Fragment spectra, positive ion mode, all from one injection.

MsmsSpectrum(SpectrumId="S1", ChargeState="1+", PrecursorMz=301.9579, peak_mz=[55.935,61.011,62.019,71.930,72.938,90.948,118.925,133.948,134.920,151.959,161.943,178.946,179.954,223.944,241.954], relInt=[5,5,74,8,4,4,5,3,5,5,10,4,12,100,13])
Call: Reads as inorganic or metal-containing ion. Estimated probability 0.80. tR 2.0 min.

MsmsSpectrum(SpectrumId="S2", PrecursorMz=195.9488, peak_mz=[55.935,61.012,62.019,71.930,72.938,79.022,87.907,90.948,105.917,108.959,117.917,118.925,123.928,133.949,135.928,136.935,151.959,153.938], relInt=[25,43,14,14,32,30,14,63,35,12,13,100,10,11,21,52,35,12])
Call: Reads as inorganic or metal-containing ion. Estimated probability 0.80. tR 2.0 min.

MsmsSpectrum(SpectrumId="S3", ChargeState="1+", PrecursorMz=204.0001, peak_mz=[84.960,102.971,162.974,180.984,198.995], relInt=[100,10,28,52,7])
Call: Reads as inorganic or metal-containing ion. Estimated probability 0.80. tR 2.0 min.

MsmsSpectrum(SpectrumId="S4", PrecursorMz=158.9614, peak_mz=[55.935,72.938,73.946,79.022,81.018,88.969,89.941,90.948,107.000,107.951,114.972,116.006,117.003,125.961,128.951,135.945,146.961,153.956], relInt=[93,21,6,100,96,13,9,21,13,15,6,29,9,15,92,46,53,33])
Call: Reads as inorganic or metal-containing ion. Estimated probability 0.80. tR 2.0 min.

MsmsSpectrum(SpectrumId="S5", ChargeState="1+", PrecursorMz=258.1102, peak_mz=[50.935,71.971,111.048,117.070,134.955,176.107,197.957,197.974,198.089,227.756,234.953,234.988,258.110], relInt=[1,1,1,4,1,11,2,2,24,1,1,5,100], label=["","","","C9H9+","","","","","C11H13NNaO+ loss of C2H4O2","","","","precursor"])
Call: Best ion formula, uncertain: C13H17NNaO3+. Estimated probability 0.79. tR 2.0 min.
Candidates for C13H17NO3 [M+Na]+, with the chance of each: 2(S)-2-acetamido-3-phenylpropylacetate, CC(=O)NC(COC(C)=O)Cc1ccccc1: 0.10; (3-acetamido-3-phenylpropyl) acetate, CC(=O)NC(CCOC(C)=O)c1ccccc1: 0.08; not listed: 0.82

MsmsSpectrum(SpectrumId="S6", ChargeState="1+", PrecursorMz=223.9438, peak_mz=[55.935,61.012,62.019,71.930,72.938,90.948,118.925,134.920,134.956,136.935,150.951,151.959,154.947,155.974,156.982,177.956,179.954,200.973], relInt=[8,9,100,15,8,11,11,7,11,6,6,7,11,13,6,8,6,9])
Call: Reads as inorganic or metal-containing ion. Estimated probability 0.80. tR 2.0 min.

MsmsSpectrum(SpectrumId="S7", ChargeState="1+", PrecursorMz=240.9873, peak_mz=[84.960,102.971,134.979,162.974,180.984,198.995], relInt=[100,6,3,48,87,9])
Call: Reads as inorganic or metal-containing ion. Estimated probability 0.80. tR 2.0 min.

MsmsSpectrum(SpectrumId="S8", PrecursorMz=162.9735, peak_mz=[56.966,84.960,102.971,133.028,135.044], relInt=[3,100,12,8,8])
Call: Probably not a sample metabolite as such: calcium adduct ion, CaC3H7O3S+. Estimated probability 0.60. tR 2.0 min.

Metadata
Organism: Amorphophallus paeoniifolius
MS platform: Q Exactive
Material: leaves
Method: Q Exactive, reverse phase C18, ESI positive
Extract: ethyl acetate (100%)
Dataset: sdiv ecometabolomics toydataset
MassIVE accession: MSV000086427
